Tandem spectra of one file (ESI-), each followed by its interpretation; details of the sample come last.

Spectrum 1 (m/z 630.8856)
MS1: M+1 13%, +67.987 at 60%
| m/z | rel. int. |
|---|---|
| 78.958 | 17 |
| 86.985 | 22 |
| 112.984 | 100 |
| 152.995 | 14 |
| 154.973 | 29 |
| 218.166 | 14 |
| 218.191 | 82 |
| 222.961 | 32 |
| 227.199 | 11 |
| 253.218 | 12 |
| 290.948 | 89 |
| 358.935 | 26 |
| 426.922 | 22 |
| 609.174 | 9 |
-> Likely inorganic or metal-containing ion. (p = 0.80). Retention time: 665 s. Collision energy 40.

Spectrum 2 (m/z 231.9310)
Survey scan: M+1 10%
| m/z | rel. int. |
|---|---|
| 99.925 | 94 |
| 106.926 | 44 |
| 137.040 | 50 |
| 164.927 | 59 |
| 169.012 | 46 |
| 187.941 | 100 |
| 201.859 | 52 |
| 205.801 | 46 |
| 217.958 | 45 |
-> Likely inorganic or metal-containing ion. (p = 0.65). Retention time: 665 s. Collision energy 40.

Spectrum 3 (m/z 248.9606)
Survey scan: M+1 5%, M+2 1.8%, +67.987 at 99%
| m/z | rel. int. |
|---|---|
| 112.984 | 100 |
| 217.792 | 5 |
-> Likely inorganic or metal-containing ion. (p = 0.65). Retention time: 665 s. Collision energy 40.

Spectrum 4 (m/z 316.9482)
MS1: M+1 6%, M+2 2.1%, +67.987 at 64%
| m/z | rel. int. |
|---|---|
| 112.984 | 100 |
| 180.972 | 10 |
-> Probably not a sample metabolite as such: salt cluster ion, C5HO6F6Na2-. (p = 0.95). Retention time: 666 s. Collision energy 40.

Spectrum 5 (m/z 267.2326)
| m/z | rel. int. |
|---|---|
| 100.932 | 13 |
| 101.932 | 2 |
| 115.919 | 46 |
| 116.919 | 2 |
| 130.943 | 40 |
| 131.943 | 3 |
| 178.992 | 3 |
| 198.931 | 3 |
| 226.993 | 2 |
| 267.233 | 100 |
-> Ion formula C17H31O2-; adduct and structure open. The spectrum may be mixed. Retention time: 666 s. Collision energy 40.

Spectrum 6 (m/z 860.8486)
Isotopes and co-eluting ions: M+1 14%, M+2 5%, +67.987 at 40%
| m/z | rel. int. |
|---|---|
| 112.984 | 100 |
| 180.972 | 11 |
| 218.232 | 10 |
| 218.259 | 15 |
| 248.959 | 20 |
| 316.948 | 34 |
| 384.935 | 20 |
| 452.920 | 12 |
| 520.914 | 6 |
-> Probably not a sample metabolite as such: salt cluster ion, C13H9O22F6Na10-. (p = 0.63). Retention time: 666 s. Collision energy 40.

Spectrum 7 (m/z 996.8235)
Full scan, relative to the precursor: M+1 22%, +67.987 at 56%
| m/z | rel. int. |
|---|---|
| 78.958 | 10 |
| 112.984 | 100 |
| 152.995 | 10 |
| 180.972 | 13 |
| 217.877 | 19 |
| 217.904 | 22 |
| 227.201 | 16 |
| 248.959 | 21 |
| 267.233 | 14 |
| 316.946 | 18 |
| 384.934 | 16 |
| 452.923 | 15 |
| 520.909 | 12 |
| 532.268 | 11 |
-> Probably not a sample metabolite as such: salt cluster ion, C15H15O30Na14-. (p = 0.60). Retention time: 666 s. Collision energy 40.

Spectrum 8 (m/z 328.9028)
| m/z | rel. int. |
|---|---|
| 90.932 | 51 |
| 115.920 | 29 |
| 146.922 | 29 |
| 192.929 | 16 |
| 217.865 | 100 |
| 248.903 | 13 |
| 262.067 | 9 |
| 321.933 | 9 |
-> Likely inorganic or metal-containing ion. (p = 0.65) The spectrum may be mixed. Retention time: 666 s. Collision energy 40.

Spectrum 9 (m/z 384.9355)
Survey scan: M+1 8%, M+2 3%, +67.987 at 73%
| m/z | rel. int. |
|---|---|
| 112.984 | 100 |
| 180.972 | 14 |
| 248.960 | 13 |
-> Probably not a sample metabolite as such: salt cluster ion, C6O6F9Na2-. (p = 0.96). Retention time: 666 s. Collision energy 40.

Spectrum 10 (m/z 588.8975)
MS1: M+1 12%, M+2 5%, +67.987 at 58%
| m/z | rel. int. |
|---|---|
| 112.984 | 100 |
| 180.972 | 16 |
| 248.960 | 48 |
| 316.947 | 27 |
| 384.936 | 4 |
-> Likely inorganic or metal-containing ion. (p = 0.80). Retention time: 666 s. Collision energy 40.

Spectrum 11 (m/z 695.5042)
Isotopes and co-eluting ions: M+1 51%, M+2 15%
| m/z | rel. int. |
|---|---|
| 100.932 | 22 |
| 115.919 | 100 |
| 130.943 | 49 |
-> Likely inorganic or metal-containing ion. (p = 0.80). Retention time: 667 s. Collision energy 40.

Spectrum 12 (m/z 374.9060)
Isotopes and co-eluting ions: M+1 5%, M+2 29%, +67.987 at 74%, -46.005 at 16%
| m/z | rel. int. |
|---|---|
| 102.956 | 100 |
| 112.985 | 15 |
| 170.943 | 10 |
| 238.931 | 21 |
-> Probably not a sample metabolite as such: salt cluster ion, C5H5O10ClNa5-. (p = 0.97). Retention time: 667 s. Collision energy 40.

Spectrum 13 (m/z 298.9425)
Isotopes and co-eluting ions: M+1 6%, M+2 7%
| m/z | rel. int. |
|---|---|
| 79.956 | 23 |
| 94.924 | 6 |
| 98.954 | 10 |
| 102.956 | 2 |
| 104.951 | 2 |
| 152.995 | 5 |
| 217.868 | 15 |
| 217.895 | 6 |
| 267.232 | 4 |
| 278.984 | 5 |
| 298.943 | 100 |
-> Likely inorganic or metal-containing ion. (p = 0.80). Retention time: 667 s. Collision energy 40.

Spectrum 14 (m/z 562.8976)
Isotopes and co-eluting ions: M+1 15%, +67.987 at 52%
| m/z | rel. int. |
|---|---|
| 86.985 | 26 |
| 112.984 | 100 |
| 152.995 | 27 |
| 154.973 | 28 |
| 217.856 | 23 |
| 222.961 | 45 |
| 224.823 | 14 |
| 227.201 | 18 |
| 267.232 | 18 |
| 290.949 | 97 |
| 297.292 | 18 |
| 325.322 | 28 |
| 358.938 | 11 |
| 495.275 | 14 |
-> Likely inorganic or metal-containing ion. (p = 0.80). Retention time: 667 s. Collision energy 40.

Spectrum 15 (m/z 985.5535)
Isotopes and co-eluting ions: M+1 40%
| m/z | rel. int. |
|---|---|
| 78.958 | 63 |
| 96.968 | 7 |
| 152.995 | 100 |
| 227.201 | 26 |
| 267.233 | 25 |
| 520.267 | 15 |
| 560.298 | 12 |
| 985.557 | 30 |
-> Ion C46H87N2O16P2-, likely [2M-H]- of C23H44NO8P; structure open. Likely class: Glycerophospholipids. Another ion of the same compound would help confirm this. (p = 0.81). Retention time: 667 s. Collision energy 40.
Fragment ions: 78.958: O3P-; 96.968: H2O4P-; 227.201: C14H27O2-; 560.298: C27H47NO9P-; 985.557: precursor

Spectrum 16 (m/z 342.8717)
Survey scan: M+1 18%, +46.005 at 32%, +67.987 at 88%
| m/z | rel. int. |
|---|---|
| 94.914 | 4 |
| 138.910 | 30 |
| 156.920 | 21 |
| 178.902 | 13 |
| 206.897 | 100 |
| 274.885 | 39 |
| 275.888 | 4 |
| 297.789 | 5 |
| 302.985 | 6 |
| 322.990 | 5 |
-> Likely inorganic or metal-containing ion. (p = 0.80). Retention time: 667 s. Collision energy 40.

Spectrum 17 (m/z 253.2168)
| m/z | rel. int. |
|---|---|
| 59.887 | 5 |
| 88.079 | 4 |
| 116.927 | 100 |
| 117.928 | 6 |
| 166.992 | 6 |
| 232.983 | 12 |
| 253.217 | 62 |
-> Ion formula C16H29O2-; adduct and structure open. Possibly formed in the source. Much of the strong signal is not assigned to this ion. The spectrum may be mixed. Retention time: 668 s. Collision energy 40.

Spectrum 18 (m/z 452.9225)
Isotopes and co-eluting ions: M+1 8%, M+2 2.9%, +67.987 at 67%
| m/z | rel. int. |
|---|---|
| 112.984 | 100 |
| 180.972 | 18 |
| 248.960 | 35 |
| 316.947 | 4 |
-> Likely inorganic or metal-containing ion. (p = 0.80). Retention time: 668 s. Collision energy 40.

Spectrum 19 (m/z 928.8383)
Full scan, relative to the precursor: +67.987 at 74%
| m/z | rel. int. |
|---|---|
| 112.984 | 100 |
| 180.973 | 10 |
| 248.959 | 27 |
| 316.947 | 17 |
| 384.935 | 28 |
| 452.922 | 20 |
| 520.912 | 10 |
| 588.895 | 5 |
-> Probably not a sample metabolite as such: salt cluster ion, C14H10O24F6Na11-. (p = 0.85). Retention time: 668 s. Collision energy 40.

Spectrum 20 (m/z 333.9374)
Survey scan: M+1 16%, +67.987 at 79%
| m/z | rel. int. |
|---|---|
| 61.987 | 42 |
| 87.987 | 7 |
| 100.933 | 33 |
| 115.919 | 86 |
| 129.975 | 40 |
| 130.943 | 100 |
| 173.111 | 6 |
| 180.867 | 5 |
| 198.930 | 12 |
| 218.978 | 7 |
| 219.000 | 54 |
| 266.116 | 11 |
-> Likely inorganic or metal-containing ion. (p = 0.80). Retention time: 668 s. Collision energy 40.

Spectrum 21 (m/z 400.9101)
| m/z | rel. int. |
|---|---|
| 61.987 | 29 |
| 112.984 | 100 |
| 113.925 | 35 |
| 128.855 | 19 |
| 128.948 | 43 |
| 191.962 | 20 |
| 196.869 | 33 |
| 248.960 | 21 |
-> Likely inorganic or metal-containing ion. (p = 0.80) The spectrum may be mixed. Retention time: 668 s. Collision energy 40.

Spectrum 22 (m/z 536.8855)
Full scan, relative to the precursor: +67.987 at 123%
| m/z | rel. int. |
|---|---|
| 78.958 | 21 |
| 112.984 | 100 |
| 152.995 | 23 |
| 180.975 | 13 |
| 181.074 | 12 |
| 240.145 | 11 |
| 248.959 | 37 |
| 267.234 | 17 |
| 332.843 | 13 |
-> Likely inorganic or metal-containing ion. (p = 0.80). Retention time: 669 s. Collision energy 40.

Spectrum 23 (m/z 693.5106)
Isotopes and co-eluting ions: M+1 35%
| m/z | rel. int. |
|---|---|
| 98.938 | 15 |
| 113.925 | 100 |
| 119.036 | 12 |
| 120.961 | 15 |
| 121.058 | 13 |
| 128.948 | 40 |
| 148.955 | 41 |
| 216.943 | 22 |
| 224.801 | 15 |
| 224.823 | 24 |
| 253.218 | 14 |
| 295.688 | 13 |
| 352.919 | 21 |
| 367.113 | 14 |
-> Likely inorganic or metal-containing ion. (p = 0.80). Retention time: 669 s. Collision energy 40.

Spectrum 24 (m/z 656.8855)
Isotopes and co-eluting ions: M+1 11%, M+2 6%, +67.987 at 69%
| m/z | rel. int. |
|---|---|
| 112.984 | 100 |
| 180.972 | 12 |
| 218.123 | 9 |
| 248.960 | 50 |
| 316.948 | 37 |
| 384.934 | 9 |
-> Likely inorganic or metal-containing ion. (p = 0.80). Retention time: 669 s. Collision energy 40.

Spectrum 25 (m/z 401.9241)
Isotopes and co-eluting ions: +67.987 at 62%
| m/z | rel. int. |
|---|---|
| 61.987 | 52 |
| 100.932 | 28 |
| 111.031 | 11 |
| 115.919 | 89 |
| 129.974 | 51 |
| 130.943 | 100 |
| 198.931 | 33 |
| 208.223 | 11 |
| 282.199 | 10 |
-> Likely inorganic or metal-containing ion. (p = 0.80). Retention time: 670 s. Collision energy 40.

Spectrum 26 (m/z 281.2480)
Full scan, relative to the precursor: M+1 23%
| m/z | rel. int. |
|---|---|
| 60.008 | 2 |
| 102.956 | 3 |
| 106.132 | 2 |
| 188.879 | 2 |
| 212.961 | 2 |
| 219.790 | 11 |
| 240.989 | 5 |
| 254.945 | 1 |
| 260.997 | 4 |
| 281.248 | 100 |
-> Tentative composition C18H33O2-. This scan alone may not settle the call. Retention time: 670 s. Collision energy 40.

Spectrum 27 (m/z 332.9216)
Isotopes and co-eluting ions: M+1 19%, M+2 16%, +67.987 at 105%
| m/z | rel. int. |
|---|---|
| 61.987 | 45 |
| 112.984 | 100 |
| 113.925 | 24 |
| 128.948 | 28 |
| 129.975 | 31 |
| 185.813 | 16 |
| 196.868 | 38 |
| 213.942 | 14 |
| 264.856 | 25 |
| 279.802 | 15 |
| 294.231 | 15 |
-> Likely inorganic or metal-containing ion. (p = 0.80). Retention time: 670 s. Collision energy 40.

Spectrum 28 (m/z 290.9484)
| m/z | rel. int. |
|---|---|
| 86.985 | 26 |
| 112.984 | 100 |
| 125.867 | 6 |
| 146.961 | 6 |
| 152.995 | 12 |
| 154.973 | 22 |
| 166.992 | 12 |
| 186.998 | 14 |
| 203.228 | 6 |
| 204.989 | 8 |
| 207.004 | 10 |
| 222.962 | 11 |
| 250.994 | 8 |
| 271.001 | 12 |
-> Likely inorganic or metal-containing ion. (p = 0.80) The spectrum may be mixed. Retention time: 670 s. Collision energy 40.

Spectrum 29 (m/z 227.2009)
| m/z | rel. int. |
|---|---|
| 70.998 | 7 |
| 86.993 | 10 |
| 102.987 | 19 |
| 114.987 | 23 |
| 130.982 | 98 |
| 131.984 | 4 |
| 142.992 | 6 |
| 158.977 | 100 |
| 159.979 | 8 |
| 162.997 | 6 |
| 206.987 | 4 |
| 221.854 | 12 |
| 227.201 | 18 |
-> Tentative composition C14H27O2-. Possibly formed in the source. Much of the strong signal is not assigned to this ion. The spectrum may be mixed. Retention time: 670 s. Collision energy 40.

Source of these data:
Organism: Edwardsiella tarda
Acquired on: Agilent 6470A
Time: 5 h
Material: Bacterial cells
Medium: M9 minimal medium
Treatment: exogenous L-arginine
Strain: ATCC 15947
Run details: chromatography: Normal phase; Agilent ZORBAX Eclipse Plus C18 (100 x 2.1 mm, 3.5 µm)
Data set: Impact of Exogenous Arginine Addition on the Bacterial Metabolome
